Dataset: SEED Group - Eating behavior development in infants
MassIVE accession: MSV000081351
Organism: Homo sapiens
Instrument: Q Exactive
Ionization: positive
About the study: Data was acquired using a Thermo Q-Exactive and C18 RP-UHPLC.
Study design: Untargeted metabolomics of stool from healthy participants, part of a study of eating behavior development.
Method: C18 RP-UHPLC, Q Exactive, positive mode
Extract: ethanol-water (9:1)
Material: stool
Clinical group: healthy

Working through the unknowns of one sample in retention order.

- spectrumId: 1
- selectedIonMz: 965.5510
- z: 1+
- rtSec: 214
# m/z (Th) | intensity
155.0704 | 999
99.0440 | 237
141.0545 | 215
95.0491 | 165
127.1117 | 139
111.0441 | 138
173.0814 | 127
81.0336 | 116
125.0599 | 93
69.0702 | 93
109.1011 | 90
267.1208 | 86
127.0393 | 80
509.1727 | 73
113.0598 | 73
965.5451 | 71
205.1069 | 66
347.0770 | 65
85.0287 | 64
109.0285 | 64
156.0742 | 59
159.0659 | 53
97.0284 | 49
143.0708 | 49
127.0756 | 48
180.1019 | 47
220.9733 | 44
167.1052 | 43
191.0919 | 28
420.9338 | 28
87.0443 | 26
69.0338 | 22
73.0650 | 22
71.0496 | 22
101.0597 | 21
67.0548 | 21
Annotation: [M+Na]+ of C42H86O22; best candidate, uncertain: OCCOCCOCCOCCOCCOCCOCCOCCOCCOCCOCCOCCOCCOCCOCCOCCOCCOCCOCCOCCOCCO. This ion alone may not settle the call. Confidence 0.67.

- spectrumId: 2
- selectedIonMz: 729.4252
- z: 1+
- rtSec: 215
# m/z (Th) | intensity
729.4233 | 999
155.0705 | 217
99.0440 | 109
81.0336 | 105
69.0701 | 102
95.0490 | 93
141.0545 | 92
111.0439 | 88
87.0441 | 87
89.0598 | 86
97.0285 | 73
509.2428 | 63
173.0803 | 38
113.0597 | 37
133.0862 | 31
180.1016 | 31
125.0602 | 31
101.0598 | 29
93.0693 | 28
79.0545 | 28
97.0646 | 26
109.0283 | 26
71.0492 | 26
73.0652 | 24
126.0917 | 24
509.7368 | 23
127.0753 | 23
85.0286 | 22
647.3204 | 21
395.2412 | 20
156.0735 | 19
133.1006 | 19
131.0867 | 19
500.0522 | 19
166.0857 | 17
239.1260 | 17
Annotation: Low-mass fragments fit 155.0705 C8H11O3+, 89.0598 C4H9O2+, 87.0441 C4H7O2+, 81.0336 C5H5O+, 69.0701 C5H9+. Possible markers: 89.0598 (polyethylene glycol unit). Formula: undetermined. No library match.

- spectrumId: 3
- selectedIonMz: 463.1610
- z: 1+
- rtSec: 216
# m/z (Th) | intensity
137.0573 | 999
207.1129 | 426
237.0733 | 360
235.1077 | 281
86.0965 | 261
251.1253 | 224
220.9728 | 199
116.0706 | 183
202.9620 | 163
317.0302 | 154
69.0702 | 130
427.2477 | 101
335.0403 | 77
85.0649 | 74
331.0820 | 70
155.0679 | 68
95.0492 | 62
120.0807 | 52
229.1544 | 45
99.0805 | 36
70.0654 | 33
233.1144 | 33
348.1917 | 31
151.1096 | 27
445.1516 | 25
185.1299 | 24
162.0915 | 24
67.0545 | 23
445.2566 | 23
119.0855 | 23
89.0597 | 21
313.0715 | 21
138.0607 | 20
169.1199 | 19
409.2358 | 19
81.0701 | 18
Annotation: Low-mass fragments fit 116.0706 C5H10NO2+, 95.0492 C6H7O+, 86.0965 C5H12N+, 85.0649 C5H9O+, 69.0702 C5H9+. Possible markers: 86.0965 (leucine or isoleucine immonium). Formula: undetermined. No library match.

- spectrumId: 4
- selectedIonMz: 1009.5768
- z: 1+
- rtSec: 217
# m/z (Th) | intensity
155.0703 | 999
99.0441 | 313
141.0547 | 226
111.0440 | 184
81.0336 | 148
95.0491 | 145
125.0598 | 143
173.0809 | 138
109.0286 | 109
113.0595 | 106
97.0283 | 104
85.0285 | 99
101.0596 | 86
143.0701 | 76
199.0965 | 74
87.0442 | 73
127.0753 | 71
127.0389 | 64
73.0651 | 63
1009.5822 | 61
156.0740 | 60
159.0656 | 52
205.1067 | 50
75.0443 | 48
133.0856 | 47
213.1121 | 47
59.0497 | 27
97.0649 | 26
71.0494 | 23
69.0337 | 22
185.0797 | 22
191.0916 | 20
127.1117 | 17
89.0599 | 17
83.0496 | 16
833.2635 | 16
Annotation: [M+Na]+ of C44H90O23; best candidate, uncertain: OCCOCCOCCOCCOCCOCCOCCOCCOCCOCCOCCOCCOCCOCCOCCOCCOCCOCCOCCOCCOCCOCCO. This ion alone may not settle the call. Confidence 0.69.

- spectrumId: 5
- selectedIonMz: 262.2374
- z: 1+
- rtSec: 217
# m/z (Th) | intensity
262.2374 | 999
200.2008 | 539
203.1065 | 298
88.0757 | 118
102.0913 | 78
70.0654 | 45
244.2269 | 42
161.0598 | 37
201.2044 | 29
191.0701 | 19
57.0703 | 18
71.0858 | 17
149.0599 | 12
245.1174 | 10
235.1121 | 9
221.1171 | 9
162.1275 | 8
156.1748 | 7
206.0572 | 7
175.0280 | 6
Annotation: [M+H]+ of C14H31NO3; best candidate, uncertain: 2-[2-(2-hydroxyethoxy)ethyl-octylamino]ethanol, CCCCCCCCN(CCO)CCOCCO. Class: Organonitrogen compounds. Confidence 0.68.
Chance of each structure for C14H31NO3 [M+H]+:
2-[2-(2-hydroxyethoxy)ethyl-octylamino]ethanol, CCCCCCCCN(CCO)CCOCCO, p=68%
none of these, p=32%

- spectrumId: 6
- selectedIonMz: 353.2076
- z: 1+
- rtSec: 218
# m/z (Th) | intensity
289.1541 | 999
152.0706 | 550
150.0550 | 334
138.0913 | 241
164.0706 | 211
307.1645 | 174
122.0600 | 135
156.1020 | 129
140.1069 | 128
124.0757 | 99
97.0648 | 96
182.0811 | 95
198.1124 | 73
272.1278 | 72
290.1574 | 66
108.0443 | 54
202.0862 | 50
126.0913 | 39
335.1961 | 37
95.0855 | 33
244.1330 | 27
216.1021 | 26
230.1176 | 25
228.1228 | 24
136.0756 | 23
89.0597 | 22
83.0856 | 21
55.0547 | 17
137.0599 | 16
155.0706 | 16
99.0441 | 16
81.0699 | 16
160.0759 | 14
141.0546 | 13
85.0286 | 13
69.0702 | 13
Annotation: Main product ions: 289.1541 C16H21N2O3+, 152.0706 C8H10NO2+, 150.0550 C8H8NO2+, 138.0913 C8H12NO+. Tentative composition C18H29N2O5+. Confidence 0.56.

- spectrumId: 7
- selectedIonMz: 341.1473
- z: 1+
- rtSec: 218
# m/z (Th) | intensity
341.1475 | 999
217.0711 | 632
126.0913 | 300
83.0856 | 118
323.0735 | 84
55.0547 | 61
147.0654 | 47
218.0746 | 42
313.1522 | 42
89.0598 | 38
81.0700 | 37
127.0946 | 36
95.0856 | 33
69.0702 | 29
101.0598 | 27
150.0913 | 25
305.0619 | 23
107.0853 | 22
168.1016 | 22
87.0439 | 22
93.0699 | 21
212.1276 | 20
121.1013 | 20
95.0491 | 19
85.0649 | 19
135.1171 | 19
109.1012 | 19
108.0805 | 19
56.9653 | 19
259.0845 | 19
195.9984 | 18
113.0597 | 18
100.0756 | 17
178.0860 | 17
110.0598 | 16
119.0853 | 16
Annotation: Tentative composition C17H22N2NaO4+. A better scan would help confirm this. Confidence 0.81.

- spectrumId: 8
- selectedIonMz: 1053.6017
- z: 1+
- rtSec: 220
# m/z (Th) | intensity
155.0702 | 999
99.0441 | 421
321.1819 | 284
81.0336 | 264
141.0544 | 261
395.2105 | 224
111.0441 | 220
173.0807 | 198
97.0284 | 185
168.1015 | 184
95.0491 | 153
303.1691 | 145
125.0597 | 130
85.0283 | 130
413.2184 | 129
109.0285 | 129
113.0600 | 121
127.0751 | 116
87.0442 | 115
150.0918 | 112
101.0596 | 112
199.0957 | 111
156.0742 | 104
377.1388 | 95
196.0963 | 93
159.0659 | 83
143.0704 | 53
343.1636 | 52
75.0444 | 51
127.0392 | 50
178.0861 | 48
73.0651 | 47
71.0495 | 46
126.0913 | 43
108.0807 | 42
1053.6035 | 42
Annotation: [2M+H]+ of C24H46O12; best candidate, uncertain: O=C(CCCCCCC(=O)OCCOCCOCCOCCO)OCCOCCOCCOCCO. This ion alone may not settle the call. Confidence 0.55.

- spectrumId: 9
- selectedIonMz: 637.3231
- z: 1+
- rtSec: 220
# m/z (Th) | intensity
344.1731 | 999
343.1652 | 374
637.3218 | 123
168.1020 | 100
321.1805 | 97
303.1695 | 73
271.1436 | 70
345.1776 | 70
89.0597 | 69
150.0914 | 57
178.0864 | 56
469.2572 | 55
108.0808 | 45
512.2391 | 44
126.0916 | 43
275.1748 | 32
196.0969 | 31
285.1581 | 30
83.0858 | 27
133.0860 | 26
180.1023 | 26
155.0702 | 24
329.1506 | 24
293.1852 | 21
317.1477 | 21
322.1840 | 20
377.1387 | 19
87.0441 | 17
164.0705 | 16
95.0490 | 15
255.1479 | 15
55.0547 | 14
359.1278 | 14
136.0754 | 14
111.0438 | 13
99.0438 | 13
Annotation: Tentative composition C34H45N4O8+. This ion alone may not settle the call. Confidence 0.76.

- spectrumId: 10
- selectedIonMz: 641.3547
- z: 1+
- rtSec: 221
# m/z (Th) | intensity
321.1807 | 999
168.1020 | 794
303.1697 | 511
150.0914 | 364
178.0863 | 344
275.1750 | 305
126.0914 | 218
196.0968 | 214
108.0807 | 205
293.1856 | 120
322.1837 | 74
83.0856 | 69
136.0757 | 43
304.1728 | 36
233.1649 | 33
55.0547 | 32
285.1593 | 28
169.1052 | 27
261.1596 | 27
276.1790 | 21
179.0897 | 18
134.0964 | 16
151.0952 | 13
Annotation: Tentative composition C34H49N4O8+. This ion alone may not settle the call. Confidence 0.86.

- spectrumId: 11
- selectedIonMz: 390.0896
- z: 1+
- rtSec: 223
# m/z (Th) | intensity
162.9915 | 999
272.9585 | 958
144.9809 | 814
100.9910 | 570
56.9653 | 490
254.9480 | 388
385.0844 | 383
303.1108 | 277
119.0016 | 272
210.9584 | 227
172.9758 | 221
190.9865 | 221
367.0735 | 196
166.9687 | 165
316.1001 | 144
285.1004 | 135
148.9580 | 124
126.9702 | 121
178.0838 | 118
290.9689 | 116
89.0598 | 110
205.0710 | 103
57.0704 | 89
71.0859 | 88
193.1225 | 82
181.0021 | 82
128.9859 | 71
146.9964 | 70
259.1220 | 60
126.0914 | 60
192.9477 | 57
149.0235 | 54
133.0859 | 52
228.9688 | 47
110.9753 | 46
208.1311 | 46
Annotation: Probably not a sample metabolite as such: calcium adduct ion, CaC14H24NO7S+. Confidence 0.52.

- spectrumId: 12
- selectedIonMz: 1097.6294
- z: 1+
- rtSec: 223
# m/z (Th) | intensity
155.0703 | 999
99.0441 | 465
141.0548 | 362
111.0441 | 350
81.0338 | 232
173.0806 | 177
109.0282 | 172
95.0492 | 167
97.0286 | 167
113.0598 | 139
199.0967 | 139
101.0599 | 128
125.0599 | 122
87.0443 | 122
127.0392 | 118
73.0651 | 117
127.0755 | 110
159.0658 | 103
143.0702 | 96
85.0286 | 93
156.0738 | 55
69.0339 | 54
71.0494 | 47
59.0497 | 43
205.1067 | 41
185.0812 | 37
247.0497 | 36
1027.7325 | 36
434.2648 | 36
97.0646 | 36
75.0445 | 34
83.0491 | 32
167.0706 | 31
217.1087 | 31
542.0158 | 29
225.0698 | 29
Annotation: [M+Na]+ of C48H98O25; best candidate, uncertain: OCCOCCOCCOCCOCCOCCOCCOCCOCCOCCOCCOCCOCCOCCOCCOCCOCCOCCOCCOCCOCCOCCOCCOCCO. This ion alone may not settle the call. Confidence 0.64.

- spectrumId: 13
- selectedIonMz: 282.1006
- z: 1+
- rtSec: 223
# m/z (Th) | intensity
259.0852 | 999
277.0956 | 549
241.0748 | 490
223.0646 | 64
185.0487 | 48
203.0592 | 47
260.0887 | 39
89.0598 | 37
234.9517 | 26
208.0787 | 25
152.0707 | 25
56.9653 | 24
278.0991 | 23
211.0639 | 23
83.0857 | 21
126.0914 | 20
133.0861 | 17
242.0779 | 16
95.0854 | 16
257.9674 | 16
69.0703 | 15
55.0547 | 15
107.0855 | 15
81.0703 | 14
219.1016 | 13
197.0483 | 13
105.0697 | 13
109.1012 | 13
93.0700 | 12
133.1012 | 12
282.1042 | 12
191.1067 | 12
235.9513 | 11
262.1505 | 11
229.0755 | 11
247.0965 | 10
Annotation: Reads as metal adduct ion. Confidence 0.75.

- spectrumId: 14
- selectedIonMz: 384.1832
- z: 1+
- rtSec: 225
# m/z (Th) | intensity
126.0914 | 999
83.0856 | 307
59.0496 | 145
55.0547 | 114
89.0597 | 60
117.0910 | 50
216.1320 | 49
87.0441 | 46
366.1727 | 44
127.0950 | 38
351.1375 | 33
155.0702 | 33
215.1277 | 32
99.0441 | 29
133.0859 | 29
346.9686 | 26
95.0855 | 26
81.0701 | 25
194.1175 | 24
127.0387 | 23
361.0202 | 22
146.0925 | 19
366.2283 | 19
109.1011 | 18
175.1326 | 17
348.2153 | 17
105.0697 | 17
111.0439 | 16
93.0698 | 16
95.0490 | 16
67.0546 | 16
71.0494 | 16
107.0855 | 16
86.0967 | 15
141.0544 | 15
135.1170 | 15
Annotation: Tentative composition C19H30NO5S+. A better scan would help confirm this. Confidence 0.77.
Chance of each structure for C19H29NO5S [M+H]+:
CC12CCC3C(C(O)C=C4CC(OS(N)(=O)=O)CCC43C)C1CCC2=O, p=10%
CC12CCC3C(CC=C4CC(OS(=O)(=O)ON)CCC43C)C1CCC2=O, p=4%
none of these, p=86%

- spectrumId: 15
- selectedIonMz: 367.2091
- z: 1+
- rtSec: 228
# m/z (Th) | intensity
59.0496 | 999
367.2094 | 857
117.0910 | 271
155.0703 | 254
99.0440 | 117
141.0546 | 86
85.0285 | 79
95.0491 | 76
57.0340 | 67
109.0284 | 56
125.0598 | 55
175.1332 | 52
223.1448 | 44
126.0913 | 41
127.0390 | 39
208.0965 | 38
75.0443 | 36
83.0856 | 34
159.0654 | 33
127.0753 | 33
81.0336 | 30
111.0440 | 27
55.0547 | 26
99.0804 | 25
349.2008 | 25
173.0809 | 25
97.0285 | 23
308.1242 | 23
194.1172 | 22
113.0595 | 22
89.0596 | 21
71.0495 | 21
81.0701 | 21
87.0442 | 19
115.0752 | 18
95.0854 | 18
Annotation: C18H32NaO6+; most likely C18H32O6 as [M+Na]+. No structure assigned. A better scan would help confirm this. Confidence 0.76.

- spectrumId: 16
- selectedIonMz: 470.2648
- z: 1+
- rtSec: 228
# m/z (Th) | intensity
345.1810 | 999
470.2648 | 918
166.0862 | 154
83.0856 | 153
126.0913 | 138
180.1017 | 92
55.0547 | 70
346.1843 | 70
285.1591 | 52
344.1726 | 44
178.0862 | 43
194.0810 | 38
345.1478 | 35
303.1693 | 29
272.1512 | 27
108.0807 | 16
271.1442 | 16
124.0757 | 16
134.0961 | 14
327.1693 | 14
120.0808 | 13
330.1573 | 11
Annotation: Tentative composition C26H36N3O5+. Possibly formed in the source. Confidence 0.90.
